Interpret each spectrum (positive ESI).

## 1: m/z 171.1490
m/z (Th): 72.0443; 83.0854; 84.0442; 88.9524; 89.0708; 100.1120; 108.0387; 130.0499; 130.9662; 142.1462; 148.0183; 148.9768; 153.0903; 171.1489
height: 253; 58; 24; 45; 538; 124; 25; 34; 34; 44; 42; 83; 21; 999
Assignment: Tentatively 3-Cyclohexyl-1,1-dimethylurea, CN(C)C(=O)NC1CCCCC1 (C9H18N2O, [M+H]+). It comes off at 293 s.
Annotated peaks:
- m/z 171.1489 C9H19N2O+ precursor
- m/z 100.1120 C6H14N+
- m/z 89.0708 C3H9N2O+
- m/z 84.0442 C4H6NO+
- m/z 83.0854 C6H11+
- m/z 72.0443 C3H6NO+
Structure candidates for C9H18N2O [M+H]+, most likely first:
- 3-Cyclohexyl-1,1-dimethylurea, CN(C)C(=O)NC1CCCCC1 0.52
- none of these 0.48

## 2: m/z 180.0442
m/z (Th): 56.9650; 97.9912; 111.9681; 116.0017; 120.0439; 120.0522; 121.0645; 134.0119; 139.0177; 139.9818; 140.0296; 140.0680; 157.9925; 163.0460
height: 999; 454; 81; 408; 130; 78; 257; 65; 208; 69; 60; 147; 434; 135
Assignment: Reads as calcium adduct ion (CaC6H10N3O+). This scan alone may not settle the call. It comes off at 291 s.

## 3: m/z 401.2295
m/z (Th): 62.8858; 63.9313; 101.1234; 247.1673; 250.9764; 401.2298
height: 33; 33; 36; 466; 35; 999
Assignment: Best ion formula, uncertain: C22H34NaO5+. It comes off at 289 s.
Annotated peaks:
- m/z 401.2298 C22H34NaO5+ precursor
- m/z 247.1673 C14H24NaO2+

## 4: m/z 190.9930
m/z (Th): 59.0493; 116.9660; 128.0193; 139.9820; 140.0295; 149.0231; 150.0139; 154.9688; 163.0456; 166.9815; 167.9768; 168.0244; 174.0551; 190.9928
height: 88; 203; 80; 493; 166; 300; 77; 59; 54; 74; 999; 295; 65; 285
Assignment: Likely inorganic or metal-containing ion. It comes off at 270 s.

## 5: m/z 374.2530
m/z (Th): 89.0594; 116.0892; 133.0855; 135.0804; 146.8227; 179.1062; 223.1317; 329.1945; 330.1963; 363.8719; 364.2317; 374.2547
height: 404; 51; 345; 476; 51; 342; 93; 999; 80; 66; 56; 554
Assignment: Best ion formula, uncertain: C19H36NO6+. It comes off at 268 s.
Annotated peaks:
- m/z 374.2547 C19H36NO6+ precursor
- m/z 329.1945 C17H29O6+
- m/z 179.1062 C11H15O2+
- m/z 135.0804 C9H11O+
- m/z 133.0855 C6H13O3+
- m/z 89.0594 C4H9O2+
Structure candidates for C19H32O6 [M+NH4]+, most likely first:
- CCOCCOCCOCCOCCOCCOc1ccc(C)cc1 (in silico) 0.13
- none of these 0.87

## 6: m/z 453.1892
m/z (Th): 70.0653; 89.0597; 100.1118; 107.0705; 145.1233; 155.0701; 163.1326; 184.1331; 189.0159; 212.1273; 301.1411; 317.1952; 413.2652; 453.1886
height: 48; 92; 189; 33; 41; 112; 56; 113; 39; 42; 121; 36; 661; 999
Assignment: Best ion formula, uncertain: C26H29O7+. This scan alone may not settle the call. It comes off at 275 s.

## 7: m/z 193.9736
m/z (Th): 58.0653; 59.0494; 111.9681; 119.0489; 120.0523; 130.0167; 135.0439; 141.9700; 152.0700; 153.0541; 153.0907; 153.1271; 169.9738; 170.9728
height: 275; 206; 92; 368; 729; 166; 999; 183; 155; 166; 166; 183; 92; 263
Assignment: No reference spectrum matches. No confident formula. It comes off at 280 s.

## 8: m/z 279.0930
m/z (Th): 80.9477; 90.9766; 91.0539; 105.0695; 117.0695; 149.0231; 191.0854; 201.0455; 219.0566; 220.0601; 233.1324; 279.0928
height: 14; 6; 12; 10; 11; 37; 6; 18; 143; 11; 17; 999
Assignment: Best ion formula, uncertain: C18H16OP+. It comes off at 296 s.

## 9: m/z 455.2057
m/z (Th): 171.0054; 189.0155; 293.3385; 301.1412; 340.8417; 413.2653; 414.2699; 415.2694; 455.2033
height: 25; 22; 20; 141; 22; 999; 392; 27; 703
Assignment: Composition C26H31O7+; not identified further. This scan alone may not settle the call. Much of the strong signal is not assigned to this ion. It comes off at 279 s.

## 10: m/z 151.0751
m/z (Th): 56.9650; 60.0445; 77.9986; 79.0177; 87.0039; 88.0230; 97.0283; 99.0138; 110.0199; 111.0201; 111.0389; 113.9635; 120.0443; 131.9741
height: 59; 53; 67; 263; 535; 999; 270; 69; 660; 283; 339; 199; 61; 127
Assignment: Best ion formula, uncertain: C9H11O2+. This scan alone may not settle the call. Much of the strong signal is not assigned to this ion. It comes off at 286 s.

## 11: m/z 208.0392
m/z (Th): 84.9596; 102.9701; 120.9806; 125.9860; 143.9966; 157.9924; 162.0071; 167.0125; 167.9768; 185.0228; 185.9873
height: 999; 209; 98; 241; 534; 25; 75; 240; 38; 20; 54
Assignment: Reads as calcium adduct ion (CaC7H10N3O2+). It comes off at 267 s.

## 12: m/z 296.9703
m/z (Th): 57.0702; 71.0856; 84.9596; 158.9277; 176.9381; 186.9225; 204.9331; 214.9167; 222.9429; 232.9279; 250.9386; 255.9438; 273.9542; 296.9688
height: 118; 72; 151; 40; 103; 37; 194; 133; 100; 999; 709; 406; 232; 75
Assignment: Likely inorganic or metal-containing ion. It comes off at 288 s.

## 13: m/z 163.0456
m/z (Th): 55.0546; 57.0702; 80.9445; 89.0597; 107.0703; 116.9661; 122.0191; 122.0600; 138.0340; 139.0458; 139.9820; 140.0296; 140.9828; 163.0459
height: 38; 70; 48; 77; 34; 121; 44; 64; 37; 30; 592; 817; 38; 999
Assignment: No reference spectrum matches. No confident formula. Small ions: 89.0597 C4H9O2+. It comes off at 288 s.

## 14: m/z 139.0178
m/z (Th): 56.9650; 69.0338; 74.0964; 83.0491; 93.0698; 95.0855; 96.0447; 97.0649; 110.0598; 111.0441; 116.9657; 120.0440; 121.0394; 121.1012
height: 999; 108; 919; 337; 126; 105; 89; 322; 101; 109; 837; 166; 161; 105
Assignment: Reads as calcium adduct ion (CaC4H7N2O+). This scan alone may not settle the call. It comes off at 272 s.

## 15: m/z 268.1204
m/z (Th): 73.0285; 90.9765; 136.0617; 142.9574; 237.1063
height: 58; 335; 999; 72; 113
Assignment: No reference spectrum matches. No confident formula. Small ions: 136.0617 C5H6N5+, 73.0285 C3H5O2+. It comes off at 277 s.

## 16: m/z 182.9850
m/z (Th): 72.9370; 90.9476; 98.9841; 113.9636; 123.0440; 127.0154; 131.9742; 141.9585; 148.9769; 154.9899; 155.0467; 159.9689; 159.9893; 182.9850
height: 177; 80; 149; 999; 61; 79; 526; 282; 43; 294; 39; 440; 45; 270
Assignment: Likely inorganic or metal-containing ion. It comes off at 273 s.

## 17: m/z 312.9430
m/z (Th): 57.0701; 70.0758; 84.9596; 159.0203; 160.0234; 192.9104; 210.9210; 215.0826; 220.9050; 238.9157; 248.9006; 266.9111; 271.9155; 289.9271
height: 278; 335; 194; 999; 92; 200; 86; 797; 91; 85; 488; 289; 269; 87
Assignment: Likely inorganic or metal-containing ion. This scan alone may not settle the call. It comes off at 293 s.

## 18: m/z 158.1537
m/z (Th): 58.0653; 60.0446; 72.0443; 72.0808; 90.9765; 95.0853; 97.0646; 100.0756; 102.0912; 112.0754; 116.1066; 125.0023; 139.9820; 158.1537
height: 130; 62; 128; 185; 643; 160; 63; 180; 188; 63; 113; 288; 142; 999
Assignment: Best ion formula, uncertain: C9H20NO+. It comes off at 283 s.
Annotated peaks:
- m/z 158.1537 C9H20NO+ precursor
- m/z 116.1066 C6H14NO+
- m/z 102.0912 C5H12NO+
- m/z 100.0756 C5H10NO+
- m/z 95.0853 C7H11+
- m/z 72.0808 C4H10N+
- m/z 72.0443 C3H6NO+
- m/z 60.0446 C2H6NO+
- m/z 58.0653 C3H8N+

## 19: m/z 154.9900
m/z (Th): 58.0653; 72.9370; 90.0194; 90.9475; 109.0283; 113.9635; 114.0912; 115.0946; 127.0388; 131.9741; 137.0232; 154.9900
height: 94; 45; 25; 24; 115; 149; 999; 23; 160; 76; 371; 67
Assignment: Reads as iron adduct ion (FeC4H7N2O+). This scan alone may not settle the call. It comes off at 294 s.

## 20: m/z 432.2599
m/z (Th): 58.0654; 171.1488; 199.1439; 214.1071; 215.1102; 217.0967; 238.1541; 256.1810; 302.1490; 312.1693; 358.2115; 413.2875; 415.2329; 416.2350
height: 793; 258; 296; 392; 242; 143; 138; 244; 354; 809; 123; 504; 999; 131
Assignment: Likely Tentoxin, CC(C)CC1NC(=O)C(C)N(C)C(=O)CNC(=O)C(=Cc2ccccc2)N(C)C1=O or a close isomer (C22H30N4O4, [M+NH4]+). Class: Carboxylic acids and derivatives. It comes off at 275 s.
Annotated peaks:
- m/z 415.2329 C22H31N4O4+
- m/z 358.2115 C20H28N3O3+
- m/z 312.1693 C18H22N3O2+
- m/z 302.1490 C16H20N3O3+
- m/z 256.1810 C16H22N3+
- m/z 238.1541 C12H20N3O2+
- m/z 217.0967 C12H13N2O2+
- m/z 214.1071 C10H16NO4+
- m/z 199.1439 C10H19N2O2+
- m/z 171.1488 C9H19N2O+
- m/z 58.0654 C3H8N+
Structure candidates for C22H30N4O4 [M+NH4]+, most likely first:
- Tentoxin, CC(C)CC1NC(=O)C(C)N(C)C(=O)CNC(=O)C(=Cc2ccccc2)N(C)C1=O 0.25
- none of these 0.75

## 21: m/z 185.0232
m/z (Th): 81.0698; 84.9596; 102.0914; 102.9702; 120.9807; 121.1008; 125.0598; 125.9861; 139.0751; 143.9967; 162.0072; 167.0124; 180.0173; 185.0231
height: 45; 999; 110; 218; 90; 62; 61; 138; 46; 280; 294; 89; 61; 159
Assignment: Reads as calcium adduct ion (CaC5H9N2O3+). It comes off at 281 s.

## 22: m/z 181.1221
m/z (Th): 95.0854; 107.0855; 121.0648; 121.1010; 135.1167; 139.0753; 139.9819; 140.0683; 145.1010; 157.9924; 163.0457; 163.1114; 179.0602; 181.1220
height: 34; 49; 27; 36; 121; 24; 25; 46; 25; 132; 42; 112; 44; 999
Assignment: Composition C11H17O2+; not identified further. It comes off at 277 s.
Annotated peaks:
- m/z 181.1220 C11H17O2+ precursor
- m/z 163.1114 C11H15O+
- m/z 145.1010 C11H13+
- m/z 139.0753 C8H11O2+
- m/z 135.1167 C10H15+
- m/z 121.1010 C9H13+
- m/z 121.0648 C8H9O+
- m/z 107.0855 C8H11+
- m/z 95.0854 C7H11+

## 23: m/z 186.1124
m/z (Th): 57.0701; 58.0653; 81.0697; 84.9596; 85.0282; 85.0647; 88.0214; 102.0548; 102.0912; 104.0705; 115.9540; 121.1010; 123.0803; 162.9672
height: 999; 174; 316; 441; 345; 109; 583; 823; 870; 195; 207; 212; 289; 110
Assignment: Best ion formula, uncertain: C9H16NO3+. It comes off at 275 s.
Annotated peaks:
- m/z 123.0803 C8H11O+
- m/z 104.0705 C4H10NO2+
- m/z 102.0912 C5H12NO+
- m/z 102.0548 C4H8NO2+
- m/z 85.0647 C5H9O+
- m/z 85.0282 C4H5O2+
- m/z 81.0697 C6H9+
- m/z 58.0653 C3H8N+
- m/z 57.0701 C4H9+

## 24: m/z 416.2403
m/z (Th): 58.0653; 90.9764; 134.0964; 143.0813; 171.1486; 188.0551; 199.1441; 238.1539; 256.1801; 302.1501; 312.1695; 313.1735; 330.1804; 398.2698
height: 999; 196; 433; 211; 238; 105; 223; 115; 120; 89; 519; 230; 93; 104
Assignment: Composition C24H34NO5+; not identified further. This scan alone may not settle the call. It comes off at 293 s.

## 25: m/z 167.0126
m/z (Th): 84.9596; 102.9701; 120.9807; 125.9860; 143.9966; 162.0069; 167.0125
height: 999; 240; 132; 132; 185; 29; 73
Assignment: Likely inorganic or metal-containing ion. It comes off at 295 s.

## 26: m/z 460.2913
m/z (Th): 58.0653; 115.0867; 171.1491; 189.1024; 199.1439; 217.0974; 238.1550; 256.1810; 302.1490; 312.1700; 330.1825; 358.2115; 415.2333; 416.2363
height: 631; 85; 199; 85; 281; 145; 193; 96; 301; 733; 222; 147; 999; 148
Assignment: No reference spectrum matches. Formula candidates: C24H38N5O4+ (score 0.09, explains 93%). Losses from the precursor: C2H7N to 415.2333. Small ions: 171.1491 C9H19N2O+, 115.0867 C5H11N2O+, 58.0653 C3H8N+. It comes off at 274 s.

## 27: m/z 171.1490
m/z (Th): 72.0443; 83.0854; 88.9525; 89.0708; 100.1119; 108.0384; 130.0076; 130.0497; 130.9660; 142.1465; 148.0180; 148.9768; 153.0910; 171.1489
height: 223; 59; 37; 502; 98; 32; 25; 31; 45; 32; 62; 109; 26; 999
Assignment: Tentatively 3-Cyclohexyl-1,1-dimethylurea, CN(C)C(=O)NC1CCCCC1 (C9H18N2O, [M+H]+). It comes off at 272 s.
Annotated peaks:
- m/z 171.1489 C9H19N2O+ precursor
- m/z 100.1119 C6H14N+
- m/z 89.0708 C3H9N2O+
- m/z 83.0854 C6H11+
- m/z 72.0443 C3H6NO+
Structure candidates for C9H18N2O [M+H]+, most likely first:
- 3-Cyclohexyl-1,1-dimethylurea, CN(C)C(=O)NC1CCCCC1 0.62
- none of these 0.38

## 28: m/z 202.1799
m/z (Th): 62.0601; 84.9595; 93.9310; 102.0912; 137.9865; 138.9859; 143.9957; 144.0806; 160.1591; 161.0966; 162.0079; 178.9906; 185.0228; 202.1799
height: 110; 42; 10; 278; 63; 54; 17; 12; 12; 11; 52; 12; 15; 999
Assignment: Tentatively 4-Hydroxy-1-(2-hydroxyethyl)-2,2,6,6-tetramethylpiperidine, CC1(C)CC(O)CC(C)(C)N1CCO (C11H23NO2, [M+H]+). It comes off at 292 s.
Annotated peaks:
- m/z 202.1799 C11H24NO2+ precursor
- m/z 102.0912 C5H12NO+
- m/z 62.0601 C2H8NO+
Structure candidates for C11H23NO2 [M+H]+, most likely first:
- 4-Hydroxy-1-(2-hydroxyethyl)-2,2,6,6-tetramethylpiperidine, CC1(C)CC(O)CC(C)(C)N1CCO 0.52
- 1-hydroxy-2,2,6-trimethyl-6-propylpiperidin-4-ol, CCCC1(C)CC(O)CC(C)(C)N1O 0.06
- 1-(2-hydroxyethyl)-2,2,5,5-tetramethylpiperidin-4-ol, CC1(C)CN(CCO)C(C)(C)CC1O 0.06
- 1-(methoxymethyl)-2,2,6,6-tetramethylpiperidin-4-ol, COCN1C(C)(C)CC(O)CC1(C)C 0.03
- none of these 0.33

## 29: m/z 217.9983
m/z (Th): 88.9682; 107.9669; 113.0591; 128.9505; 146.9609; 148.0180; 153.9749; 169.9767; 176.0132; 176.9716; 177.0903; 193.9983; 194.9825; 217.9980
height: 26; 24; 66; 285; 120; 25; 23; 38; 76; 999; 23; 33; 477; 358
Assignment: Likely inorganic or metal-containing ion. It comes off at 280 s.

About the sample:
Organism or sample type: Alternaria
Mass spectrometer: Q Exactive
Method: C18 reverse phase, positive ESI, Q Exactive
Material: fungal culture extract
Extract: ethyl acetate
Time: 3 weeks
Title: Chemical and Genetic Fungal Diversity
